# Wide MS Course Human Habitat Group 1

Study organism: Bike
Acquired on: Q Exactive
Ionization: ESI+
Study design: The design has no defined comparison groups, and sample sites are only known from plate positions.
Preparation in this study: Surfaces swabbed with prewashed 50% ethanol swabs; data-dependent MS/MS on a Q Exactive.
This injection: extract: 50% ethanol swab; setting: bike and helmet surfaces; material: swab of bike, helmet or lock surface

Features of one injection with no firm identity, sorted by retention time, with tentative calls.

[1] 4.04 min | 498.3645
• [115.0756, 1.00] [C6H11O2+]
• [117.0912, 0.61] [C6H13O2+]
• [175.1329, 0.23] [C9H19O3+]
• [97.0652, 0.22] [C6H9O+]
• [199.1326, 0.21] [C11H19O3+]
• [212.1176, 0.13]
• [337.2159, 0.12]
• [155.1429, 0.09] [C10H19O+]
• [233.1746, 0.09] [C12H25O4+]
• [447.3465, 0.09]
• [107.0858, 0.08] [C8H11+]
• [95.0859, 0.08] [C7H11+]
• [99.0444, 0.07] [C5H7O2+]
• [109.1013, 0.07] [C8H13+]
• [137.0598, 0.07] [C8H9O2+]
• [81.0705, 0.07] [C6H9+]
• [109.0649, 0.07] [C7H9O+]
• [95.0496, 0.06] [C6H7O+]
• [125.0962, 0.06] [C8H13O+]
• [119.0858, 0.06] [C9H11+]
• [116.0788, 0.06]
• [93.0702, 0.06] [C7H9+]
• [121.1012, 0.06] [C9H13+]
• [133.0857, 0.06] [C6H13O3+]
• [99.0807, 0.06] [C6H11O+]
• [89.0602, 0.05] [C4H9O2+]
• [173.1192, 0.05]
• [133.1029, 0.05]
• [127.0755, 0.05] [C7H11O2+]
• [123.0805, 0.05] [C8H11O+]
• [83.0860, 0.05] [C6H11+]
• [135.0803, 0.05] [C9H11O+]
• [101.0603, 0.04] [C5H9O2+]
• [165.0911, 0.04] [C10H13O2+]
• [137.0963, 0.04] [C9H13O+]
• [153.0910, 0.04]
ID: C24H52NO9+; most likely C24H48O9 as [M+NH4]+. No structure assigned. (p = 0.72)

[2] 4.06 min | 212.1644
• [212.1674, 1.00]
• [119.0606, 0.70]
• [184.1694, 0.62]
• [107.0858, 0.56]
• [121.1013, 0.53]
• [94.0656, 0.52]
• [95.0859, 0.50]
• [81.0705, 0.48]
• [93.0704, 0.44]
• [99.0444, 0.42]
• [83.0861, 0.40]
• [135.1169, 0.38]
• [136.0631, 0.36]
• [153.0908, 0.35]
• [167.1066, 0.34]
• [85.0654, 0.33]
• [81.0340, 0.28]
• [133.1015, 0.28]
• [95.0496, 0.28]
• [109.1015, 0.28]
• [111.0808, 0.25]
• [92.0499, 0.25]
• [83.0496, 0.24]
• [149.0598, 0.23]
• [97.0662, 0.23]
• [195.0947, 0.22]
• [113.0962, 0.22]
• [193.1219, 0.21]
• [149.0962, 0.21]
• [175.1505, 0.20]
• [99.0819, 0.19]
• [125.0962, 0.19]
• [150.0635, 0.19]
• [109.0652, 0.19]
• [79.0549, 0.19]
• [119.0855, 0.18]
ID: Neutral losses: CO to 184.1694, C2H7N to 167.1066, C3H9N to 153.0908, C3H9NO2 to 121.1013. By mass alone: 135.1169 C10H15+, 125.0962 C8H13O+, 121.1013 C9H13+, 113.0962 C7H13O+, 111.0808 C7H11O+, 109.1015 C8H13+, 109.0652 C7H9O+, 107.0858 C8H11+, 99.0444 C5H7O2+, 95.0859 C7H11+, 95.0496 C6H7O+, 94.0656 C6H8N+, 93.0704 C7H9+, 85.0654 C5H9O+, 83.0861 C6H11+, 83.0496 C5H7O+, 81.0705 C6H9+, 81.0340 C5H5O+, 79.0549 C6H7+.

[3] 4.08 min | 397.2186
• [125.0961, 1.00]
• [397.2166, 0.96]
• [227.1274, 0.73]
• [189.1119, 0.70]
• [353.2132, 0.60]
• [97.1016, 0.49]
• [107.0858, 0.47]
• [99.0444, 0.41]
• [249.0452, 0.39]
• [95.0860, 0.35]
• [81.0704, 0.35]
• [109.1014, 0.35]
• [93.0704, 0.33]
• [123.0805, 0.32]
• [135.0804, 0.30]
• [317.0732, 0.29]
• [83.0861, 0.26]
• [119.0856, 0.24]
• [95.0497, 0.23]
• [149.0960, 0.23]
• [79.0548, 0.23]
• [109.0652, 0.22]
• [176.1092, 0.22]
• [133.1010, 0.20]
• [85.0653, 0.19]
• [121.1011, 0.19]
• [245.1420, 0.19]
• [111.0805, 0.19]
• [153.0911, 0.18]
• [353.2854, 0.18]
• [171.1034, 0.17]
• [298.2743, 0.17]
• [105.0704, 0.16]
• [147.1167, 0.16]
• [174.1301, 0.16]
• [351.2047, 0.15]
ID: By mass alone: 149.0960 C10H13O+, 147.1167 C11H15+, 135.0804 C9H11O+, 133.1010 C10H13+, 125.0961 C8H13O+, 123.0805 C8H11O+, 121.1011 C9H13+, 119.0856 C9H11+, 111.0805 C7H11O+, 109.1014 C8H13+, 109.0652 C7H9O+, 107.0858 C8H11+, 105.0704 C8H9+, 99.0444 C5H7O2+, 97.1016 C7H13+, 95.0860 C7H11+, 95.0497 C6H7O+, 93.0704 C7H9+, 85.0653 C5H9O+, 83.0861 C6H11+, 81.0704 C6H9+, 79.0548 C6H7+. Tentative formulas, best first: C19H34NaO7+ (score 0.17, explains 85%).

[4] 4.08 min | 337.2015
• [212.1181, 1.00] [C13H14N3+]
• [337.2002, 0.20] [C20H25N4O+ precursor]
• [213.1214, 0.17]
• [94.0655, 0.13] [C6H8N+]
• [119.0605, 0.13] [C7H7N2+]
• [184.0756, 0.07] [C12H10NO+]
• [195.0914, 0.07] [C13H11N2+]
• [238.0964, 0.04]
• [212.0758, 0.02]
• [101.0601, 0.02]
• [107.0858, 0.02]
• [160.0756, 0.02]
• [291.1476, 0.02]
• [149.0957, 0.02]
• [211.0941, 0.02]
• [93.0703, 0.02]
• [95.0858, 0.02]
• [174.0913, 0.02]
• [81.0705, 0.02]
• [109.0650, 0.02]
• [133.1013, 0.02]
• [100.1124, 0.02]
• [109.1014, 0.02]
• [123.0806, 0.01]
• [219.1735, 0.01]
• [121.1014, 0.01]
• [105.0699, 0.01]
• [202.0858, 0.01]
• [95.0496, 0.01]
• [125.0965, 0.01]
• [99.0444, 0.01]
• [119.0855, 0.01]
• [120.0648, 0.01]
• [185.0792, 0.01]
• [145.1013, 0.01]
• [173.1320, 0.01]
ID: C20H25N4O+; most likely C20H24N4O as [M+H]+. No structure assigned. (p = 0.79).
Ranked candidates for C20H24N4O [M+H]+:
O=C(NC(=Nc1ccccc1)Nc1ccccc1)NC1CCCCC1 (in silico) 0.19
none of these 0.81

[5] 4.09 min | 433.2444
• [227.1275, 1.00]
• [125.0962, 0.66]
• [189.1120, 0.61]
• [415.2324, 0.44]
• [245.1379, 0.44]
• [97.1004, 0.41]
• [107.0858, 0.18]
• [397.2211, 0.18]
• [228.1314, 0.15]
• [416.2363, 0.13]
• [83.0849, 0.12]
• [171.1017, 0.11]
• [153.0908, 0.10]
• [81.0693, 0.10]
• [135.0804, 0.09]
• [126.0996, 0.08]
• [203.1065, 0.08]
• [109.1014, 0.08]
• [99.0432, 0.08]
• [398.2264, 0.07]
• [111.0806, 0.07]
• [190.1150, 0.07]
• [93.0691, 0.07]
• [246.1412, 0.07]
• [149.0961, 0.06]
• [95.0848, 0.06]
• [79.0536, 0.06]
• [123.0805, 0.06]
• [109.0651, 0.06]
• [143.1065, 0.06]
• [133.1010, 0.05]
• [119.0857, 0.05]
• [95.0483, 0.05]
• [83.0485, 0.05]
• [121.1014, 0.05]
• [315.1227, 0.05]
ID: Reads as magnesium adduct ion (MgC18H39N3O5S+). (p = 0.54)

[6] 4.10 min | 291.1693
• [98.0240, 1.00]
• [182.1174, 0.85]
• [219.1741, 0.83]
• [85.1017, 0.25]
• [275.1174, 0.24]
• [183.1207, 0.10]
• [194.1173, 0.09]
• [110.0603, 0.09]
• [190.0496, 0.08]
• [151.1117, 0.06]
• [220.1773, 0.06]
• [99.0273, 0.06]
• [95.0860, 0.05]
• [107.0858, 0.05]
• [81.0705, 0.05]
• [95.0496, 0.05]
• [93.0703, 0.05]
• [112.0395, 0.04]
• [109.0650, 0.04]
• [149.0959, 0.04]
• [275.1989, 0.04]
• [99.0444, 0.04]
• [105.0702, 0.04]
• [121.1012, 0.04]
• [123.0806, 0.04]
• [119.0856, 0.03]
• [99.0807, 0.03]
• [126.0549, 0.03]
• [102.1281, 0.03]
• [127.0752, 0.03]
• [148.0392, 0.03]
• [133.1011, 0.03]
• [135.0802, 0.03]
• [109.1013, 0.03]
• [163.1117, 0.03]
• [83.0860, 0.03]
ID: By mass alone: 151.1117 C10H15O+, 110.0603 C6H8NO+, 107.0858 C8H11+, 98.0240 C4H4NO2+, 95.0860 C7H11+, 95.0496 C6H7O+, 93.0703 C7H9+, 85.1017 C6H13+, 81.0705 C6H9+. Tentative formulas, best first: C16H23N2O3+ (score 0.24, explains 83%).

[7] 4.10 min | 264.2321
• [219.1741, 1.00] [C15H23O+ loss of C2H7N]
• [172.0755, 0.70]
• [264.2318, 0.41] [C17H30NO+ precursor]
• [220.1774, 0.21]
• [144.0806, 0.09]
• [173.0789, 0.07]
• [237.1384, 0.06]
• [130.0650, 0.05]
• [224.1304, 0.02]
• [162.0546, 0.02]
• [184.1331, 0.02]
• [149.0960, 0.02]
• [163.1113, 0.01]
• [210.1278, 0.01]
• [158.0596, 0.01]
• [221.1801, 0.01]
• [95.0859, 0.01]
• [146.0601, 0.01]
ID: Tentative composition C17H30NO+. Likely class: Benzene and substituted derivatives. (p = 0.77)

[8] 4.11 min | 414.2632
• [351.1949, 1.00] [C23H27O3+ loss of C2H9NO]
• [369.2056, 0.84] [C23H29O4+ loss of C2H7N]
• [371.2209, 0.56] [C23H31O4+ loss of C2H5N]
• [352.1984, 0.31]
• [370.2088, 0.27]
• [203.1064, 0.20] [C13H15O2+]
• [125.0962, 0.19] [C8H13O+]
• [97.1015, 0.13] [C7H13+]
• [353.2093, 0.12]
• [189.1120, 0.11] [C9H17O4+]
• [325.2157, 0.08] [C22H29O2+ loss of C3H7NO2]
• [153.0909, 0.08] [C9H13O2+]
• [295.1324, 0.07]
• [99.0444, 0.07] [C5H7O2+]
• [327.1953, 0.07] [C21H27O3+ loss of C4H9NO]
• [227.1271, 0.07] [C12H19O4+]
• [107.0859, 0.06] [C8H11+]
• [121.1012, 0.06] [C9H13+]
• [83.0861, 0.06] [C6H11+]
• [175.1116, 0.05] [C12H15O+]
• [93.0703, 0.05] [C7H9+]
• [177.0908, 0.05] [C11H13O2+]
• [119.0857, 0.05] [C9H11+]
• [95.0859, 0.04] [C7H11+]
• [351.1537, 0.04]
• [297.1483, 0.04]
• [133.1012, 0.04]
• [271.1323, 0.04]
• [81.0704, 0.04]
• [414.2648, 0.04] [C25H36NO4+ precursor]
• [269.1541, 0.04]
• [111.0805, 0.04]
• [147.1169, 0.03]
• [109.1015, 0.03]
• [219.1409, 0.03]
• [369.1624, 0.03]
ID: Tentative composition C25H36NO4+. (p = 0.86)

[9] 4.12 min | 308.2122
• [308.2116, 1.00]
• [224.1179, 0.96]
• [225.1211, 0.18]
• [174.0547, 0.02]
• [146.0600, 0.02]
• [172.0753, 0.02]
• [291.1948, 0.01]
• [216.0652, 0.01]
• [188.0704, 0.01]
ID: Tentative formulas, best first: C20H26N3+ (score 0.62, explains 45%).

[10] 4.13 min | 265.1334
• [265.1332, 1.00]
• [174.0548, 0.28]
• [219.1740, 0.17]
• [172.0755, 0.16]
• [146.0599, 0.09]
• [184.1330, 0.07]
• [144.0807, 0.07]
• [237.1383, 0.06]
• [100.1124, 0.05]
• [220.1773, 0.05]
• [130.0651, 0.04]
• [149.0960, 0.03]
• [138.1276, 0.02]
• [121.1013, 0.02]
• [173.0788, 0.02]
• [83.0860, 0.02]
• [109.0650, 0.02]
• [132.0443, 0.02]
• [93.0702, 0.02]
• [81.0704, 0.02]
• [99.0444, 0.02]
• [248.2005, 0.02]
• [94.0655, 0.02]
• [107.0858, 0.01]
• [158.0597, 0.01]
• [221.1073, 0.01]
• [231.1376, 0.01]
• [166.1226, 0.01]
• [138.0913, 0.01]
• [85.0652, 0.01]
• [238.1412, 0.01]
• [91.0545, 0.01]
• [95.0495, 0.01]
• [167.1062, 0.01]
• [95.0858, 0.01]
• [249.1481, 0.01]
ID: Neutral losses: CO to 237.1383. By mass alone: 149.0960 C10H13O+, 144.0807 C10H10N+, 130.0651 C9H8N+, 121.1013 C9H13+, 107.0858 C8H11+, 100.1124 C6H14N+, 99.0444 C5H7O2+, 94.0655 C6H8N+, 93.0702 C7H9+, 83.0860 C6H11+, 81.0704 C6H9+.

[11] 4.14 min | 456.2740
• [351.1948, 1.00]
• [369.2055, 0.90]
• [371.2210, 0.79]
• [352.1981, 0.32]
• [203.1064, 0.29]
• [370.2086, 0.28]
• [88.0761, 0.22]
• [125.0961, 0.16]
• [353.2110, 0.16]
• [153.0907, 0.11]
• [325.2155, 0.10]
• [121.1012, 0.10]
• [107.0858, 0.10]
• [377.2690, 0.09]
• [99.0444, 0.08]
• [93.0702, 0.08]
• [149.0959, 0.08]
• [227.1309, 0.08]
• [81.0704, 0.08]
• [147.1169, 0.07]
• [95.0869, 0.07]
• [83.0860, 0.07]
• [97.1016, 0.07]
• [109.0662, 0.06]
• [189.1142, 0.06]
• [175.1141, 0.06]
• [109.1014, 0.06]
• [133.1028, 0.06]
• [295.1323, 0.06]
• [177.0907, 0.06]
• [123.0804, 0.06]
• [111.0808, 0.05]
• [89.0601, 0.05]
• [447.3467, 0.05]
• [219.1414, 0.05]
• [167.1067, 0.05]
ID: Tentative formulas, best first: C27H38NO5+ (score 0.80, explains 88%). Assuming C27H38NO5+: main product ions: 371.2210 C23H31O4+, 369.2055 C23H29O4+, 353.2110 C23H29O3+, 351.1948 C23H27O3+, 325.2155 C22H29O2+, 295.1323 C19H19O3+, 203.1064 C13H15O2+, 177.0907 C11H13O2+, 167.1067 C10H15O2+, 153.0907 C9H13O2+, 149.0959 C10H13O+, 147.1169 C11H15+, 125.0961 C8H13O+, 123.0804 C8H11O+, 121.1012 C9H13+, 111.0808 C7H11O+, 109.1014 C8H13+, 107.0858 C8H11+, 99.0444 C5H7O2+, 97.1016 C7H13+, 93.0702 C7H9+, 88.0761 C4H10NO+, 83.0860 C6H11+, 81.0704 C6H9+.

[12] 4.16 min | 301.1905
• [124.0394, 1.00] [C6H6NO2+]
• [96.0448, 0.93] [C5H6NO+]
• [180.1381, 0.46] [C11H18NO+]
• [186.0548, 0.32] [C11H8NO2+]
• [208.1331, 0.29] [C12H18NO2+ loss of C6H7N]
• [137.0597, 0.25] [C8H9O2+]
• [301.1896, 0.25] [C18H25N2O2+ precursor]
• [172.0755, 0.20] [C11H10NO+]
• [158.0599, 0.19] [C10H8NO+]
• [85.1017, 0.18] [C6H13+]
• [124.0757, 0.17] [C7H10NO+]
• [217.0610, 0.15]
• [144.0807, 0.13] [C10H10N+]
• [94.0656, 0.13] [C6H8N+]
• [152.0705, 0.10] [C8H10NO2+]
• [95.0859, 0.09] [C7H11+]
• [130.0653, 0.09] [C9H8N+]
• [189.0658, 0.08] [C10H9N2O2+]
• [273.1951, 0.08] [C17H25N2O+ loss of CO]
• [83.0860, 0.08] [C6H11+]
• [81.0704, 0.07] [C6H9+]
• [125.0429, 0.07]
• [93.0704, 0.07] [C7H9+]
• [181.1414, 0.07]
• [209.1362, 0.06]
• [97.1015, 0.06] [C7H13+]
• [217.0973, 0.06] [C12H13N2O2+ loss of C6H12]
• [109.1015, 0.06] [C8H13+]
• [121.1012, 0.06] [C9H13+]
• [107.0858, 0.06] [C8H11+]
• [97.0482, 0.06]
• [132.0443, 0.05] [C8H6NO+]
• [173.0689, 0.05]
• [127.0752, 0.05] [C7H11O2+]
• [225.1472, 0.05]
• [98.0604, 0.05] [C5H8NO+]
ID: Tentative composition C18H25N2O2+. This scan alone may not settle the call. (p = 0.58)

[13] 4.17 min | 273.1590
• [174.0549, 1.00] [C10H8NO2+ loss of C6H13N]
• [180.1017, 0.74] [C10H14NO2+ loss of C6H7N]
• [124.0394, 0.38] [C6H6NO2+]
• [83.0861, 0.28] [C6H11+]
• [98.0241, 0.15] [C4H4NO2+]
• [109.0651, 0.14] [C7H9O+]
• [175.0586, 0.13]
• [81.0704, 0.12] [C6H9+]
• [181.1075, 0.12]
• [135.1169, 0.12] [C10H15+]
• [184.0990, 0.11] [C12H12N2+•]
• [180.0846, 0.09]
• [93.0714, 0.09]
• [95.0859, 0.09] [C7H11+]
• [236.1279, 0.09]
• [146.0601, 0.08] [C9H8NO+]
• [94.0655, 0.08] [C6H8N+]
• [216.1418, 0.08]
• [107.0871, 0.08]
• [175.1507, 0.07]
• [109.1013, 0.07] [C8H13+]
• [133.1012, 0.07] [C10H13+]
• [218.1182, 0.06] [C13H16NO2+ loss of C3H5N]
• [119.0857, 0.06] [C9H11+]
• [137.0599, 0.06] [C8H9O2+]
• [147.1185, 0.06]
• [189.0688, 0.06]
• [118.0667, 0.06]
• [181.0901, 0.05]
• [105.0713, 0.05]
• [121.1028, 0.05]
• [193.1618, 0.05]
• [145.1028, 0.04]
• [167.0752, 0.04]
• [175.0893, 0.04]
• [191.0847, 0.04] [C15H11+ loss of CH10N2O2]
ID: Tentative composition C16H21N2O2+. (p = 0.64)

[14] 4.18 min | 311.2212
• [166.9561, 1.00]
• [293.2159, 0.92]
• [95.0860, 0.55] [C7H11+]
• [109.1015, 0.51] [C8H13+]
• [212.1678, 0.50]
• [100.0219, 0.48]
• [118.0322, 0.45]
• [151.1117, 0.45] [C10H15O+]
• [107.0858, 0.44] [C8H11+]
• [99.0808, 0.44] [C6H11O+]
• [139.1117, 0.43] [C9H15O+]
• [81.0704, 0.42] [C6H9+]
• [275.2049, 0.42]
• [116.0166, 0.41]
• [125.0963, 0.41] [C8H13O+]
• [93.0703, 0.41] [C7H9+]
• [155.1065, 0.34] [C9H15O2+]
• [119.0856, 0.31] [C9H11+]
• [123.0820, 0.30]
• [121.1013, 0.30] [C9H13+]
• [100.1125, 0.29]
• [168.9543, 0.29]
• [294.2473, 0.27]
• [133.1011, 0.27] [C10H13+]
• [184.1332, 0.26]
• [83.0860, 0.25] [C6H11+]
• [127.1118, 0.24] [C8H15O+]
• [111.0808, 0.24] [C7H11O+]
• [294.2176, 0.24]
• [167.9593, 0.24]
• [85.0661, 0.23]
• [99.0455, 0.23]
• [137.0961, 0.23] [C9H13O+]
• [204.0653, 0.22]
• [95.0496, 0.21] [C6H7O+]
• [149.0979, 0.20]
ID: Tentative composition C18H31O4+. (p = 0.59)

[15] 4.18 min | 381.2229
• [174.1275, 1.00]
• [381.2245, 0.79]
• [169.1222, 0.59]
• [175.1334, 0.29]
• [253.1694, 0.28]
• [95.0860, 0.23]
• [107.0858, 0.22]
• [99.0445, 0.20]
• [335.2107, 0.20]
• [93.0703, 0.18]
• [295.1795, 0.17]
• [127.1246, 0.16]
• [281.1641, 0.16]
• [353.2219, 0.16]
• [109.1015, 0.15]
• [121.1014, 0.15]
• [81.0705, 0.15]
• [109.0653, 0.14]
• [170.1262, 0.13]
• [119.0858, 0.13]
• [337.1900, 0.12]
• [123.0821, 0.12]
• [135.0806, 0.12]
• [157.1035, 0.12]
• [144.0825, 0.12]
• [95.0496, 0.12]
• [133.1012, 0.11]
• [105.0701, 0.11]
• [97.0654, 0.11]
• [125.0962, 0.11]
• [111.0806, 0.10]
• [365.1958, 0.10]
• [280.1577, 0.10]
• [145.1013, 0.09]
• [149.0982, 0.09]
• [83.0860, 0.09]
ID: By mass alone: 174.1275 C12H16N+, 145.1013 C11H13+, 135.0806 C9H11O+, 133.1012 C10H13+, 125.0962 C8H13O+, 121.1014 C9H13+, 119.0858 C9H11+, 111.0806 C7H11O+, 109.1015 C8H13+, 109.0653 C7H9O+, 107.0858 C8H11+, 105.0701 C8H9+, 99.0445 C5H7O2+, 97.0654 C6H9O+, 95.0860 C7H11+, 95.0496 C6H7O+, 93.0703 C7H9+, 83.0860 C6H11+, 81.0705 C6H9+. Tentative formulas, best first: C16H33N2O8+ (score 0.22, explains 65%).

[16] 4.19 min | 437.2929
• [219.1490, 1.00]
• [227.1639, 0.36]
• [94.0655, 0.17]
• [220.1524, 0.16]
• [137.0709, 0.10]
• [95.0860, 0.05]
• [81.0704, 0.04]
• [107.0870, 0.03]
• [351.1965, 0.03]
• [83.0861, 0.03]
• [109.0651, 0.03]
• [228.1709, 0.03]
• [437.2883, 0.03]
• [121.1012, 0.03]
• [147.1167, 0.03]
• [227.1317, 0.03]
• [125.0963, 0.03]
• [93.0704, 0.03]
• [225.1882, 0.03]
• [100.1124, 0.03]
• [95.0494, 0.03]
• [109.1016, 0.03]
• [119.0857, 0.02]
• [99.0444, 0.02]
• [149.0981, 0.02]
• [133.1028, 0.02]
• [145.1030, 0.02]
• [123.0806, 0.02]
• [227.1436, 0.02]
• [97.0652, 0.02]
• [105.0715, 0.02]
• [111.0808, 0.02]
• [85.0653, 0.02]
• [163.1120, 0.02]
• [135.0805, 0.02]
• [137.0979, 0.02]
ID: The ion at 219.1490 would be the monomer if this is a proton-bound dimer. By mass alone: 137.0709 C7H9N2O+, 94.0655 C6H8N+.
